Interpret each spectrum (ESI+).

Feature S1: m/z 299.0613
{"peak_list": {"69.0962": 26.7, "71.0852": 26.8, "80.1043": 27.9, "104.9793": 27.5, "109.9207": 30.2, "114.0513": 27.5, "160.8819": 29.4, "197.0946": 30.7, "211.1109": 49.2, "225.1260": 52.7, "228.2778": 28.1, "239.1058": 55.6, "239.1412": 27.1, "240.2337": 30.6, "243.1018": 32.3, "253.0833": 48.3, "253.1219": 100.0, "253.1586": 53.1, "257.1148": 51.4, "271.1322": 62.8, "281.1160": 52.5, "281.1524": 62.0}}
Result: Low-mass fragments fit 71.0852 C5H11+. No formula scored well. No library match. RT = 918 s

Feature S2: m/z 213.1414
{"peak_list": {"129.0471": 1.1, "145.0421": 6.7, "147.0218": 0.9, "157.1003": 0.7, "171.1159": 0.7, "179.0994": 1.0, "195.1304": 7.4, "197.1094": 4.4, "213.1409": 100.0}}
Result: Mass differences fit H2O to 195.1304. No formula scored well. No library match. RT = 713 s

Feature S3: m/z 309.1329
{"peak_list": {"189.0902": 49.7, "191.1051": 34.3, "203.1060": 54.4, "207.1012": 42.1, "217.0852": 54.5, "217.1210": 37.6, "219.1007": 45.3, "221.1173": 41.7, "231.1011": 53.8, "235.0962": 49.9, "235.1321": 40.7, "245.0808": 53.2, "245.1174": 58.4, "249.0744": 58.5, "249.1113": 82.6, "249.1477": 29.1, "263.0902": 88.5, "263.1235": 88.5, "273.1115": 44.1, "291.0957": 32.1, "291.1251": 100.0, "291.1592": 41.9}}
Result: Mass differences fit 2 H2O to 273.1115, C2H6O to 263.0902, C2H4O2 to 249.1113, CH2O2 + H2O to 245.1174. No formula scored well. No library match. RT = 928 s

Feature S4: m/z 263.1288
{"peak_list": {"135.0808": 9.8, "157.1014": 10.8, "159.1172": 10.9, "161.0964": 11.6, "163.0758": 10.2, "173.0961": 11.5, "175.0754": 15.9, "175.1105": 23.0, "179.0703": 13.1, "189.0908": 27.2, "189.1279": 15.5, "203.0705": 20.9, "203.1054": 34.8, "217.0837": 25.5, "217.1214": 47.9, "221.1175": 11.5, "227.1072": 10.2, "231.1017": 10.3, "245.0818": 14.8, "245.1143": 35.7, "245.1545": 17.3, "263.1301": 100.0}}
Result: Mass differences fit CH4O to 231.1017, 2 H2O to 227.1072, C2H2O to 221.1175, C2H2O3 to 189.1279. No formula scored well. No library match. RT = 903 s

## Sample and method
Source given for the study: environmental samples
Acquired on: LTQ Orbitrap Elite
Extract: PPL solid-phase extraction
Method: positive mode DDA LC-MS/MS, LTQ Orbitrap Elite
Material: seawater dissolved organic matter
Setting: coastal pier, diel sampling
Study: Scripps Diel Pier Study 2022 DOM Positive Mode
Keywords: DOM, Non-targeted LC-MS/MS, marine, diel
